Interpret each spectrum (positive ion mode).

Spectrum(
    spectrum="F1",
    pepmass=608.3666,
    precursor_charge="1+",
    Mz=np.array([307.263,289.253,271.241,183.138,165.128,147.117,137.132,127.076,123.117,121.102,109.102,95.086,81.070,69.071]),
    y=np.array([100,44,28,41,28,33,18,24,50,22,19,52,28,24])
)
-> Tentative composition C29H54NO12+. Confidence 0.56. tR 5.9 min.
Peaks: 69.071 C5H9+ | 81.070 C6H9+ | 95.086 C7H11+ | 109.102 C8H13+ | 121.102 C9H13+ | 123.117 C9H15+ | 127.076 C7H11O2+ | 137.132 C10H17+ | 147.117 C11H15+ | 165.128 C11H17O+ | 183.138 C11H19O2+ | 271.241 C20H31+ | 289.253 C20H33O+ | 307.263 C20H35O2+

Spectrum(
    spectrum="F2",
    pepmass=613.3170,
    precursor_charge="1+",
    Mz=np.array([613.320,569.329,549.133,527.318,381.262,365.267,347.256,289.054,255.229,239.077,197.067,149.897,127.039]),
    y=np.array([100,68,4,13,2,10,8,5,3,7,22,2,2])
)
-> Tentative composition C29H50NaO12+. Confidence 0.60. tR 5.9 min.
Peaks: 197.067 C6H13O7+ | 239.077 C8H15O8+ | 289.054 C9H14NaO9+ | 347.256 C20H36NaO3+ | 365.267 C20H38NaO4+ | 527.318 C26H48NaO9+ | 569.329 C28H50NaO10+ | 613.320 C29H50NaO12+ precursor

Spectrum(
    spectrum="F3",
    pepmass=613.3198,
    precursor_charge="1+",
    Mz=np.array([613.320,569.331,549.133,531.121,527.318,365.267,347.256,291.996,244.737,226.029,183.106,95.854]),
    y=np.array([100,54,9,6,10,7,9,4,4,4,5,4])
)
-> Tentative composition C29H50NaO12+. Confidence 0.60. tR 5.9 min.
Peaks: 347.256 C20H36NaO3+ | 527.318 C26H48NaO9+ | 569.331 C28H50NaO10+ | 613.320 C29H50NaO12+ precursor

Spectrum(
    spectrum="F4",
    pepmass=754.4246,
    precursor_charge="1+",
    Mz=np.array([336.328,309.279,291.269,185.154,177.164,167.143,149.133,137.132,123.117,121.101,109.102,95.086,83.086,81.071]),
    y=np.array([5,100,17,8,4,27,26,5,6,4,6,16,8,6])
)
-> Low-mass fragments fit 149.133 C11H17+, 137.132 C10H17+, 123.117 C9H15+, 109.102 C8H13+, 95.086 C7H11+, 83.086 C6H11+, 81.071 C6H9+. Tentative formulas, best first: C35H64NO16+, score 0.43. tR 6.0 min.

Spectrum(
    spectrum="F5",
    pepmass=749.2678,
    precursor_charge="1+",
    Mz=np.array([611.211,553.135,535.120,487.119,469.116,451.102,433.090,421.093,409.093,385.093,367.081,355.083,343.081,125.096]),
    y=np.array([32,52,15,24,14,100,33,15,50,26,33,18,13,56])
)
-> Low-mass fragments fit 125.096 C8H13O+. tR 6.0 min.

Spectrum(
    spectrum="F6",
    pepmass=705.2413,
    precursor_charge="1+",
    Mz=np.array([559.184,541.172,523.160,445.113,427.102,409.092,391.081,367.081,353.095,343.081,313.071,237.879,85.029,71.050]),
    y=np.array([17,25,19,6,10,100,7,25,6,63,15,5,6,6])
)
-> C34H41O16+; most likely C34H40O16 as [M+H]+. No structure assigned. Confidence 0.73. tR 6.0 min.
Peaks: 71.050 C4H7O+ | 85.029 C4H5O2+ | 313.071 C17H13O6+ | 343.081 C18H15O7+ | 367.081 C20H15O7+ | 391.081 C22H15O7+ | 409.092 C22H17O8+ | 427.102 C22H19O9+ | 445.113 C22H21O10+ | 523.160 C28H27O10+ | 541.172 C28H29O11+ | 559.184 C28H31O12+

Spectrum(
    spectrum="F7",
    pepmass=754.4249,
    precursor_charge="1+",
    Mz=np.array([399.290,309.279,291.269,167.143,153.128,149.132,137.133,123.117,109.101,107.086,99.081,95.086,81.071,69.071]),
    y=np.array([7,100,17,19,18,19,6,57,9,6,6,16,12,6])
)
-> Low-mass fragments fit 153.128 C10H17O+, 149.132 C11H17+, 137.133 C10H17+, 123.117 C9H15+, 109.101 C8H13+, 107.086 C8H11+, 99.081 C6H11O+, 95.086 C7H11+, 81.071 C6H9+, 69.071 C5H9+. Tentative formulas, best first: C35H64NO16+, score 0.33. tR 6.0 min.

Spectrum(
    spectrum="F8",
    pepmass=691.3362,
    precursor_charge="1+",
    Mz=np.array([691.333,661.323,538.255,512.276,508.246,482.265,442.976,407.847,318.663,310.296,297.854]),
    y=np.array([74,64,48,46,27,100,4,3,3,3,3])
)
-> Losses from the precursor: CH2O to 661.323. Tentative formulas, best first: C36H51O13+, score 0.09. tR 6.0 min.

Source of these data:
Organism or sample type: Welwitschia mirabilis
Mass spectrometer: Orbitrap Fusion
Setting: botanical garden, adult live plants
Material: leaf
Title: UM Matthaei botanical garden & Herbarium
